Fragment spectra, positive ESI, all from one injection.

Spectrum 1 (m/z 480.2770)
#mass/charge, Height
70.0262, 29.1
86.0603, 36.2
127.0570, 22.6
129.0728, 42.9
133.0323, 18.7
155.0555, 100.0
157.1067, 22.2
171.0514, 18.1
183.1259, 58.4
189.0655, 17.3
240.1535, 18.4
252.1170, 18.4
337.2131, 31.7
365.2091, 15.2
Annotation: Low-mass fragments fit 86.0603 C4H8NO+. Formula: undetermined. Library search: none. Retention 165 s.

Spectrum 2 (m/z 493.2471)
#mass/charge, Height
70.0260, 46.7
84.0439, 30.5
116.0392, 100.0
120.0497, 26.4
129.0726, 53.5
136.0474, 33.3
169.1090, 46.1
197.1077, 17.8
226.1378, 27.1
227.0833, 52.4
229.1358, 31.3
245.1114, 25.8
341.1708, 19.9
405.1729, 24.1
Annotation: Low-mass fragments fit 84.0439 C4H6NO+. Formula: undetermined. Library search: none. Retention 170 s.

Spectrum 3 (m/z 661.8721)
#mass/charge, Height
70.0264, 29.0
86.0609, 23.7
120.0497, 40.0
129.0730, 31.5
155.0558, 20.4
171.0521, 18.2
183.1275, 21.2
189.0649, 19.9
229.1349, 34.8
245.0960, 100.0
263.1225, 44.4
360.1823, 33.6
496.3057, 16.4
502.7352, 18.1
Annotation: Formula: undetermined. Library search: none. Retention 210 s.

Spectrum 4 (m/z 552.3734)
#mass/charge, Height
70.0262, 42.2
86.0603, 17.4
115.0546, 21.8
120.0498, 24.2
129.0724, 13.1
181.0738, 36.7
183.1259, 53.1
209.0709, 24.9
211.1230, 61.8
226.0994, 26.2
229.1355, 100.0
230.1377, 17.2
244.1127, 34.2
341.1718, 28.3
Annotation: Low-mass fragments fit 115.0546 C9H7+, 86.0603 C4H8NO+. Formula: undetermined. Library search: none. Retention 206 s.

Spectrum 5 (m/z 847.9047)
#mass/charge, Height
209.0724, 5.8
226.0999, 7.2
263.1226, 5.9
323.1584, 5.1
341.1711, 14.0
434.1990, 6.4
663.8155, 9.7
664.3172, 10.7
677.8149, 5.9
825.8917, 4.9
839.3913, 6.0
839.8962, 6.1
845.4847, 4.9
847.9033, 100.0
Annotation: Formula: undetermined. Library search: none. Retention 208 s.

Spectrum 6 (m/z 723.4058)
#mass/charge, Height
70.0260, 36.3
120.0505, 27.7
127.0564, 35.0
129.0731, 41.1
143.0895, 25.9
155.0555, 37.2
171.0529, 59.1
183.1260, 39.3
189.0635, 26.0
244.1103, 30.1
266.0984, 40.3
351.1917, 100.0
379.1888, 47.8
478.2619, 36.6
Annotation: Formula: undetermined. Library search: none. Retention 184 s.

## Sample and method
Organism listed for the study: Skin microbe isolates
MS platform: impact HD
Preparation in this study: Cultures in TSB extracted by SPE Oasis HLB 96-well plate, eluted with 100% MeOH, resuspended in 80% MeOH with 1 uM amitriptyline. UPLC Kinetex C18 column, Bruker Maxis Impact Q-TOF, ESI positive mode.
Setting: human skin isolate
Material: culture extract of skin isolate
Medium: TSB
Extract: SPE HLB, 100% MeOH elution
Project: Human Skin Microbiome Isolates
MassIVE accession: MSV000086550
